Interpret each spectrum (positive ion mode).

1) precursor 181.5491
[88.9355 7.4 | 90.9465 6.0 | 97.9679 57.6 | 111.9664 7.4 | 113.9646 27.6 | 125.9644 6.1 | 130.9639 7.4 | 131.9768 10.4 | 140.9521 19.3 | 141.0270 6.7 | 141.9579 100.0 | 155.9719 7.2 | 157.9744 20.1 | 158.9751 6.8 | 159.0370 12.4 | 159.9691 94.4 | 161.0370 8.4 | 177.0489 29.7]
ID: Likely inorganic or metal-containing ion. It comes off at 14.8 min.

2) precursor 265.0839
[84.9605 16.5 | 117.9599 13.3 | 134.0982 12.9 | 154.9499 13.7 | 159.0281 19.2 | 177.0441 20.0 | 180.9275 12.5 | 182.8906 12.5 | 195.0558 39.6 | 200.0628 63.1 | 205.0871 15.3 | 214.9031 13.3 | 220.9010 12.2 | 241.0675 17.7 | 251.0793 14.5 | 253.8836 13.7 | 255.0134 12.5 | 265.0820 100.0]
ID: The ion is C15H14NaO3+. This ion alone may not settle the call. Some main peaks are unassigned, so the spectrum may be mixed. It comes off at 14.8 min.

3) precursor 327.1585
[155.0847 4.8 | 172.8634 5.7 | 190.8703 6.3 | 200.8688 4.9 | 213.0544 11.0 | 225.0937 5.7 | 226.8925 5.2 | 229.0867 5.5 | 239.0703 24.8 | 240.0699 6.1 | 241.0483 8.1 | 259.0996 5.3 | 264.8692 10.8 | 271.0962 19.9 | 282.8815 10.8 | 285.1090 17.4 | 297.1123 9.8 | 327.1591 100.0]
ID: Ion C20H23O4+, likely [M+H]+ of C20H22O4; structure open. It comes off at 14.8 min.

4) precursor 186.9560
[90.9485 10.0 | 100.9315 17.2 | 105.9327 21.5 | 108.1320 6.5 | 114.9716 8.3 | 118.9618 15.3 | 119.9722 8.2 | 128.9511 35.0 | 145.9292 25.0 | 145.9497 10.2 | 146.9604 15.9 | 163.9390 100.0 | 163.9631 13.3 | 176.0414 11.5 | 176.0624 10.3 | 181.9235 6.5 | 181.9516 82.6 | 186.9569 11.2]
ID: Likely inorganic or metal-containing ion. A better scan would help confirm this. It comes off at 14.8 min.

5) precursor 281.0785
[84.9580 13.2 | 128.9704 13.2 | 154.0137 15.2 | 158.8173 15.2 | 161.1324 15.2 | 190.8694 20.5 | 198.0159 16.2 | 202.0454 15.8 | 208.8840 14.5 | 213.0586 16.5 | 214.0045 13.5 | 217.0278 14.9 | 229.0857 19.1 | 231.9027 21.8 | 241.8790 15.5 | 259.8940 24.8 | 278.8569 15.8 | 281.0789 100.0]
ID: Ion formula probably C15H14NaO4+. A better scan would help confirm this. Some main peaks are unassigned, so the spectrum may be mixed. It comes off at 14.9 min.

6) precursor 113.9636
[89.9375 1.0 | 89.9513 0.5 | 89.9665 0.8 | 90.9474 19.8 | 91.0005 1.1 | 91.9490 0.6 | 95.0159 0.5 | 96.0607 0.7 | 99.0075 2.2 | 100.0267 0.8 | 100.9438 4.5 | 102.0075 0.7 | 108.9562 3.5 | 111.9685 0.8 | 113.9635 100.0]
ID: Likely inorganic or metal-containing ion. It comes off at 14.9 min.

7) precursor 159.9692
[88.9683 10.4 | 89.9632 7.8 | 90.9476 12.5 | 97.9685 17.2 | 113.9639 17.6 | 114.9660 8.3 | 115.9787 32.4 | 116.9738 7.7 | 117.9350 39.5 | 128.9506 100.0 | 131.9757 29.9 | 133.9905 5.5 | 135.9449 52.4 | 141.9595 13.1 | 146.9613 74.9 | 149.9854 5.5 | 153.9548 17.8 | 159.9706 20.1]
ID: Likely inorganic or metal-containing ion. It comes off at 14.9 min.

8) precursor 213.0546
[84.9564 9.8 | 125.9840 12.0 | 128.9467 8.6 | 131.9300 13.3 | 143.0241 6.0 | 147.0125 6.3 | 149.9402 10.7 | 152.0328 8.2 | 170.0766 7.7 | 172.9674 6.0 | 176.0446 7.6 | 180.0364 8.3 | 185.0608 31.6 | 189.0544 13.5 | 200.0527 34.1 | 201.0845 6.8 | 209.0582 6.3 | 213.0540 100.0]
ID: The ion is C13H9O3+. A better scan would help confirm this. It comes off at 14.9 min.

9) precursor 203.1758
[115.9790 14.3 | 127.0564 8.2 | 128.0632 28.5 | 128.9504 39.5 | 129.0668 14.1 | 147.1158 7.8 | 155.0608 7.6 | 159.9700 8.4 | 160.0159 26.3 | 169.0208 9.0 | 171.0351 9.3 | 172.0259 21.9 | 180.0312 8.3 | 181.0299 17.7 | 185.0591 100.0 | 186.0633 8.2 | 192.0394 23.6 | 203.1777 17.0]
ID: Not annotated. It comes off at 15.0 min.

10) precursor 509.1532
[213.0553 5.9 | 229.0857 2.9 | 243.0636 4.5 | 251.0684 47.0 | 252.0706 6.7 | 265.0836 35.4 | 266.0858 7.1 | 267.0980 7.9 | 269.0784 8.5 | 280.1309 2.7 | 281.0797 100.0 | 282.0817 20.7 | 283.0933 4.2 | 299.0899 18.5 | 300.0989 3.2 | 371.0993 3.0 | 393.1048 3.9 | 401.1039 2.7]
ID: Likely metal adduct ion. It comes off at 15.0 min.

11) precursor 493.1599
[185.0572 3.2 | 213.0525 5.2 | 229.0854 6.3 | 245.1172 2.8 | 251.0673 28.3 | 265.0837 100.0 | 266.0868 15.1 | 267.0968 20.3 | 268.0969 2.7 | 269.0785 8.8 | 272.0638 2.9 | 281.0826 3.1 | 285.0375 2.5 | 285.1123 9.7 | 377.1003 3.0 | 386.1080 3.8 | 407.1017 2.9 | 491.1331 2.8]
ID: Ion C29H26NaO6+, likely [M+Na]+ of C29H26O6; structure open. A better scan would help confirm this. It comes off at 15.0 min.
Peak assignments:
  213.0525 = C11H10NaO3+
  229.0854 = C14H13O3+
  251.0673 = C14H12NaO3+
  265.0837 = C15H14NaO3+
  269.0785 = C14H14NaO4+
  285.1123 = C17H17O4+

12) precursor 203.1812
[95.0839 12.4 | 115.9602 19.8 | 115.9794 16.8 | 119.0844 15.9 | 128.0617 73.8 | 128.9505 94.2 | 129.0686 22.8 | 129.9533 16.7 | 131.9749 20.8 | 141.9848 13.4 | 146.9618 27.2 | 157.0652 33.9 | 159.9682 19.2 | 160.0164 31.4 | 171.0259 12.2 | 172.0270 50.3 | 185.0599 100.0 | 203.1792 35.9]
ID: No confident match or formula. It comes off at 15.0 min.

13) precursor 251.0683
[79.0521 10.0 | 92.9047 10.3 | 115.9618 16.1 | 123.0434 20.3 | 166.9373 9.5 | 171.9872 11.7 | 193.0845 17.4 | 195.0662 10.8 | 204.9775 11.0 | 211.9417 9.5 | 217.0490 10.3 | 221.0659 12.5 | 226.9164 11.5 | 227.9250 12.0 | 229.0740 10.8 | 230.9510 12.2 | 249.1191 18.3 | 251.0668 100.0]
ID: Ion formula probably C14H12NaO3+. This ion alone may not settle the call. Some main peaks are unassigned, so the spectrum may be mixed. It comes off at 15.0 min.

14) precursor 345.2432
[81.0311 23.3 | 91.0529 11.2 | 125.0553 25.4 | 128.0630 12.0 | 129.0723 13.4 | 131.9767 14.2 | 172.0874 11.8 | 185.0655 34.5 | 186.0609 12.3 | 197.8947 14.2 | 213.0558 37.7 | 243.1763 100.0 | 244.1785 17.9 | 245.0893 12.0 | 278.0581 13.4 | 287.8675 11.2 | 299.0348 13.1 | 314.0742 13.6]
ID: Ion formula probably C22H33O3+. A better scan would help confirm this. Some main peaks are unassigned, so the spectrum may be mixed. It comes off at 15.0 min.

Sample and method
Organism or sample type: Citrus sinensis
Mass spectrometer: maXis 4G
Preparation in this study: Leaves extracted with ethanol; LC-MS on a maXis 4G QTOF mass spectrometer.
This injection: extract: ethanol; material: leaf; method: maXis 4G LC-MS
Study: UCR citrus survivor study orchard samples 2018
